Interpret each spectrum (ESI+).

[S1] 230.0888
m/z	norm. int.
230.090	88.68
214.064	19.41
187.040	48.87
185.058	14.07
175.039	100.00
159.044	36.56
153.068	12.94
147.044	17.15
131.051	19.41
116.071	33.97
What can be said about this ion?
Tentative composition C14H13O3+. The selected precursor is its M+1 isotope peak. RT 87 s.

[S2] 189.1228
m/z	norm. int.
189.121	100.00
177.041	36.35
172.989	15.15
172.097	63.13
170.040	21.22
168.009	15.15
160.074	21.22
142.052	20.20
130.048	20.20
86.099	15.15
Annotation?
Likely formula C8H16N2O3 ([M+H]+, ion C8H17N2O3+). Some main peaks are unassigned, so the spectrum may be mixed. RT 29 s.

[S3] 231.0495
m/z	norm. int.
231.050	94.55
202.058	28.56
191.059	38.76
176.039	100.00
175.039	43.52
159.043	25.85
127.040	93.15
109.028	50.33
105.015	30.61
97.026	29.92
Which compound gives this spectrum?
Tentative composition C9H11O7+. This scan alone may not settle the call. RT 88 s.

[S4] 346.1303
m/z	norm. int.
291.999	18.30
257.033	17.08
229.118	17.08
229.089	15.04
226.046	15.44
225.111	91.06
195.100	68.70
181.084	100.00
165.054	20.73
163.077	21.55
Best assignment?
Tentative composition C18H20NO6+. This scan alone may not settle the call. RT 103 s.
Assigned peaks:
- 225.111 C12H17O4+
- 195.100 C11H15O3+
- 181.084 C10H13O3+
- 165.054 C9H9O3+
- 163.077 C10H11O2+

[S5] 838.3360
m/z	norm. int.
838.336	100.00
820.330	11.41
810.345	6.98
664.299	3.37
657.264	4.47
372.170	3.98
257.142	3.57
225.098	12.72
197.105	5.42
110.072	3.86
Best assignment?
Precursor loses H2O to 820.330, CO to 810.345. RT 120 s.

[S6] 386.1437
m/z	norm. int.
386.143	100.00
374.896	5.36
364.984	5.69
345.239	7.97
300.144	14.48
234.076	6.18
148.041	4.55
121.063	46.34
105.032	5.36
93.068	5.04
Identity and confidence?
Composition C17H24NO9+; not identified further. This scan alone may not settle the call. RT 68 s.

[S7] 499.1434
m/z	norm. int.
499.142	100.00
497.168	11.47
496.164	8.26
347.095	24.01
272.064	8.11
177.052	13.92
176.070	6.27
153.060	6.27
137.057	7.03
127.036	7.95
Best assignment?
Tentative composition C22H27O13+. This ion alone may not settle the call. RT 101 s.

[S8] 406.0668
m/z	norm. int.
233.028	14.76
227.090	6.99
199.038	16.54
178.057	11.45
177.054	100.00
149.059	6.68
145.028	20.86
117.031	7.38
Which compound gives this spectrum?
Candidate ion formulas, none certain: C15H15F3N3O5S+ (score 0.11, explains 91%). RT 105 s.

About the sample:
Source: Citrus sinensis
MS platform: maXis 4G
Preparation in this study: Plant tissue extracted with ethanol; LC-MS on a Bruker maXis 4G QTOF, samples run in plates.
This injection: strain: Valencia; material: Budwood; health: Sick; genotype: rootstock: Swingle; hlb disease rating: 4
Study: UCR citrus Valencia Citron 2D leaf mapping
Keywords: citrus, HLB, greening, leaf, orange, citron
